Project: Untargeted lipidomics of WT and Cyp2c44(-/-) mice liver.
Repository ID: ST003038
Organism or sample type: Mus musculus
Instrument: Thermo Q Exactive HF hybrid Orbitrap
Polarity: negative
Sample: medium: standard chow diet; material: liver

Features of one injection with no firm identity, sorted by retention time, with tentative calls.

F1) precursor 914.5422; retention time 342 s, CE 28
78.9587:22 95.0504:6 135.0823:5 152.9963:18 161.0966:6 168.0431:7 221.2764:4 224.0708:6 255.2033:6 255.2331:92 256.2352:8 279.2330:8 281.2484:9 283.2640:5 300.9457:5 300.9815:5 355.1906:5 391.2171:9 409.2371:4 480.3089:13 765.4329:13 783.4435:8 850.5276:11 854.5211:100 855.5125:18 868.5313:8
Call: A weak lead: PC 38:6;O4, C46H80NO12P, [M+HCOO]-.
Annotated peaks: 854.5211 = C45H77NO12P- loss of C2H4O2 | 850.5276 = C46H77NO11P- loss of CH2O2 + H2O | 480.3089 = C23H47NO7P- | 409.2371 = C19H38O7P- | 355.1906 = C15H32O7P- | 300.9815 = C3H10O14P- | 283.2640 = C18H35O2- | 281.2484 = C18H33O2- | 279.2330 = C18H31O2- | 255.2331 = C16H31O2- | 168.0431 = C4H11NO4P- | 161.0966 = C11H13O- | 152.9963 = C3H6O5P- | 135.0823 = C9H11O- | 95.0504 = C6H7O- | 78.9587 = O3P-

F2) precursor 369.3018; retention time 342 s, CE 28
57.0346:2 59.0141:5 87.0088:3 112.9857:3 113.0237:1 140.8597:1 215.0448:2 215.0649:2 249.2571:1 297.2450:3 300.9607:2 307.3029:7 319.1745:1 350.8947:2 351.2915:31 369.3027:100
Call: Ranked ion formulas (unconfirmed): C22H41O4-, score 0.92. If C22H41O4-: main product ions: 351.2915 C22H39O3-, 297.2450 C18H33O3-, 113.0237 C5H5O3-, 87.0088 C3H3O3-, 59.0141 C2H3O2-, 57.0346 C3H5O-. Neutral losses: H2O to 351.2915.

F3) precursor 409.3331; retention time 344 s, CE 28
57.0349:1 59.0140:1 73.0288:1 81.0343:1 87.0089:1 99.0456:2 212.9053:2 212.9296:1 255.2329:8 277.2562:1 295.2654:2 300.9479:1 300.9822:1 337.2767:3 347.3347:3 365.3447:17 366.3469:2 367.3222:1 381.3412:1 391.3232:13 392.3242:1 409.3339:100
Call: Likely formula C25H46O4 ([M-H]-, ion C25H45O4-).
Annotated peaks: 409.3339 = C25H45O4- (precursor) | 391.3232 = C25H43O3- loss of H2O | 367.3222 = C23H43O3- loss of C2H2O | 337.2767 = C21H37O3- loss of C4H8O | 295.2654 = C19H35O2- | 255.2329 = C16H31O2- | 99.0456 = C5H7O2- | 87.0089 = C3H3O3- | 81.0343 = C5H5O- | 73.0288 = C3H5O2- | 59.0140 = C2H3O2- | 57.0349 = C3H5O-

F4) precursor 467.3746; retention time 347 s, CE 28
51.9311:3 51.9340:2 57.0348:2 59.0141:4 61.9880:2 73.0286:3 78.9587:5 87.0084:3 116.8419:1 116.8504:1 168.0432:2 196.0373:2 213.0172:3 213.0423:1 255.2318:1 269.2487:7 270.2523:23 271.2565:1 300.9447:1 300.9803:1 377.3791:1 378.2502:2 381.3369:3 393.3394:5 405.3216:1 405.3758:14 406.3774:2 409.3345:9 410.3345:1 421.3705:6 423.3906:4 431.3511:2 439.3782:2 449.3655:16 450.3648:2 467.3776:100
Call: Best ion formula, uncertain: C28H51O5-.
Annotated peaks: 467.3776 = C28H51O5- (precursor) | 449.3655 = C28H49O4- loss of H2O | 439.3782 = C27H51O4- loss of CO | 421.3705 = C27H49O3- loss of CH2O2 | 409.3345 = C25H45O4- loss of C3H6O | 405.3758 = C27H49O2- loss of CH2O3 | 393.3394 = C25H45O3- loss of C3H6O2 | 381.3369 = C24H45O3- loss of C4H6O2 | 377.3791 = C26H49O- loss of C2H2O4 | 269.2487 = C17H33O2- | 87.0084 = C3H3O3- | 73.0286 = C3H5O2- | 59.0141 = C2H3O2- | 57.0348 = C3H5O-

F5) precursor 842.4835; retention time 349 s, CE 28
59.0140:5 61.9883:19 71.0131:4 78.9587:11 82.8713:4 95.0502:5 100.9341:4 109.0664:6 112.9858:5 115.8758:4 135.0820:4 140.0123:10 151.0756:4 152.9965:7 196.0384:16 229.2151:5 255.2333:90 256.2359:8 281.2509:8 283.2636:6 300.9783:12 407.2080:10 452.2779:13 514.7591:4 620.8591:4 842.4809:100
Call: Best ion formula, uncertain: C43H73NO13P-.
Annotated peaks: 842.4809 = C43H73NO13P- (precursor) | 452.2779 = C21H43NO7P- | 407.2080 = C22H31O7- | 283.2636 = C18H35O2- | 255.2333 = C16H31O2- | 196.0384 = C5H11NO5P- | 152.9965 = C3H6O5P- | 140.0123 = C2H7NO4P- | 135.0820 = C9H11O- | 109.0664 = C7H9O- | 95.0502 = C6H7O- | 78.9587 = O3P- | 71.0131 = C3H3O2- | 59.0140 = C2H3O2-

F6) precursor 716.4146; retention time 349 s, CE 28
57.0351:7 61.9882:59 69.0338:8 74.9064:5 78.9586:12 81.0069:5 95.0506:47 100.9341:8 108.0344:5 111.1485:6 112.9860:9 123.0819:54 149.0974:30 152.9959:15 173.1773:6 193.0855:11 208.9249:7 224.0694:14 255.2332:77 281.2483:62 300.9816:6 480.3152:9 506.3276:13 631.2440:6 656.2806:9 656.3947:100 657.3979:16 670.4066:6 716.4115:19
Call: Neutral losses: C2H4O2 to 656.3947. Fragments with one fitting formula: 173.1773 C8H21N4-, 149.0974 C10H13O-, 123.0819 C8H11O-, 95.0506 C6H7O-, 57.0351 C3H5O-.

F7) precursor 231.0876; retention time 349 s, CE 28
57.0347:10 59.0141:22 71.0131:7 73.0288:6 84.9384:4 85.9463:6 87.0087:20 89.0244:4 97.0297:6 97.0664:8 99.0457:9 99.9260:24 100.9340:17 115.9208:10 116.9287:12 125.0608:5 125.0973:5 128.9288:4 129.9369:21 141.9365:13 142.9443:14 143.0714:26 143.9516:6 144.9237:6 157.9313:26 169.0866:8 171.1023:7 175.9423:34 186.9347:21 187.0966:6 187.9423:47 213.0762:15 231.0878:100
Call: The ion is C10H15O6-. This scan alone may not settle the call. Some main peaks are unassigned, so the spectrum may be mixed.

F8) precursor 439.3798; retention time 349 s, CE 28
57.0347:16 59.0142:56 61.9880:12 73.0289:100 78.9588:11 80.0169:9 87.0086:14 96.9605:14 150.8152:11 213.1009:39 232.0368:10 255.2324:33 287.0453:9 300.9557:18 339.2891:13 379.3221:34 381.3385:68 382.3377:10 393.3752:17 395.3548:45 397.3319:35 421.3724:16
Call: Neutral losses: C3H6 to 397.3319. Fragments with one fitting formula: 87.0086 C3H3O3-, 59.0142 C2H3O2-, 57.0347 C3H5O-. The spectrum may be mixed.

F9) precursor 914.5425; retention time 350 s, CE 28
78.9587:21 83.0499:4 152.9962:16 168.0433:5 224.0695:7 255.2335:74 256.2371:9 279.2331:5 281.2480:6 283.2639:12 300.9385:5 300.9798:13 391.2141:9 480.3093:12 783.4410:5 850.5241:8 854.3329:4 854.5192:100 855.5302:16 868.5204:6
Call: A weak lead: PC 38:6;O4, C46H80NO12P, [M+HCOO]-.
Annotated peaks: 855.5302 = C45H78NO12P-• | 854.5192 = C45H77NO12P- loss of C2H4O2 | 850.5241 = C46H77NO11P- loss of CH2O2 + H2O | 480.3093 = C23H47NO7P- | 391.2141 = C22H31O6- | 283.2639 = C18H35O2- | 281.2480 = C18H33O2- | 279.2331 = C18H31O2- | 255.2335 = C16H31O2- | 224.0695 = C7H15NO5P- | 168.0433 = C4H11NO4P- | 152.9962 = C3H6O5P- | 83.0499 = C5H7O- | 78.9587 = O3P-

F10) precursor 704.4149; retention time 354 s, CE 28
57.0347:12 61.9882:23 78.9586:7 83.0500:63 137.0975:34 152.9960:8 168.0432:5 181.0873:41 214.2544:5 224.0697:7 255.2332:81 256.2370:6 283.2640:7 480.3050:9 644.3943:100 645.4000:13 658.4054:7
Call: Best ion formula, uncertain: C35H63NO11P-. Class: Glycerophospholipids. This scan alone may not settle the call.
Annotated peaks: 644.3943 = C33H59NO9P- loss of C2H4O2 | 283.2640 = C18H35O2- | 255.2332 = C16H31O2- | 224.0697 = C7H15NO5P- | 214.2544 = C14H32N- | 181.0873 = C10H13O3- | 168.0432 = C4H11NO4P- | 152.9960 = C3H6O5P- | 137.0975 = C9H13O- | 83.0500 = C5H7O- | 78.9586 = O3P- | 57.0347 = C3H5O-

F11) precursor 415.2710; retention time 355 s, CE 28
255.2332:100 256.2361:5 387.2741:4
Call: Best ion formula, uncertain: C22H39O7-.
Annotated peaks: 255.2332 = C16H31O2-

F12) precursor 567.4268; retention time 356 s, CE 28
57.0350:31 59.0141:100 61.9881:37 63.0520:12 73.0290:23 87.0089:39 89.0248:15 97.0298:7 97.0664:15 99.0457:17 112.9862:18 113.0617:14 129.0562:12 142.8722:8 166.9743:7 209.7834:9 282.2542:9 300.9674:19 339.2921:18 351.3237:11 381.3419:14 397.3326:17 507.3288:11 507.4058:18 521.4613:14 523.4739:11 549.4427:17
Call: Neutral losses: C2H4O2 to 507.4058. Fragments with one fitting formula: 129.0562 C6H9O3-, 99.0457 C5H7O2-, 97.0664 C6H9O-, 97.0298 C5H5O2-, 89.0248 C3H5O3-, 87.0089 C3H3O3-, 59.0141 C2H3O2-, 57.0350 C3H5O-.

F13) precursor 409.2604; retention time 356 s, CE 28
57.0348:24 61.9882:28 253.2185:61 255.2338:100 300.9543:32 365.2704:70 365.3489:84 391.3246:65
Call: Neutral losses: CO2 to 365.2704. Fragments with one fitting formula: 57.0348 C3H5O-. The spectrum may be mixed.

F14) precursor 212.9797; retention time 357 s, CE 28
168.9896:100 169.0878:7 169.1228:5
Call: Likely PFBA, O=C(O)C(F)(F)C(F)(F)C(F)(F)F or a close isomer (C4HF7O2, [M-H]-). Class: Alkyl halides.
Annotated peaks: 168.9896 = C3F7- loss of CO2
Structure candidates for C4HF7O2 [M-H]-, most likely first: PFBA, O=C(O)C(F)(F)C(F)(F)C(F)(F)F, p=49% | not listed, p=51%

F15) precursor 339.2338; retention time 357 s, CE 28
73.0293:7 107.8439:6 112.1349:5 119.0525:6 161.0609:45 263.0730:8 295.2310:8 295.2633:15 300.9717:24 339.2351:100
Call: The ion is C23H31O2-. This scan alone may not settle the call. The spectrum may be mixed.

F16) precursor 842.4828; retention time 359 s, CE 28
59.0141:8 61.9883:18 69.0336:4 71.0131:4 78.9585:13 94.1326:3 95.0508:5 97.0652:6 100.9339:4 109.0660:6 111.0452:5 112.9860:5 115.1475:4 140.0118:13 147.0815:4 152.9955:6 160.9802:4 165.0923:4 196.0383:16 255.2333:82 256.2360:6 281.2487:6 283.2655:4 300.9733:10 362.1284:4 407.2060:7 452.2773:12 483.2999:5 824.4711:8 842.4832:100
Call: Best ion formula, uncertain: C43H73NO13P-.
Annotated peaks: 842.4832 = C43H73NO13P- (precursor) | 824.4711 = C43H71NO12P- loss of H2O | 452.2773 = C21H43NO7P- | 407.2060 = C15H36O10P- | 283.2655 = C18H35O2- | 281.2487 = C18H33O2- | 255.2333 = C16H31O2- | 196.0383 = C5H11NO5P- | 165.0923 = C10H13O2- | 152.9955 = C3H6O5P- | 147.0815 = C10H11O- | 140.0118 = C2H7NO4P- | 111.0452 = C6H7O2- | 109.0660 = C7H9O- | 97.0652 = C6H9O- | 95.0508 = C6H7O- | 78.9585 = O3P- | 71.0131 = C3H3O2- | 59.0141 = C2H3O2-
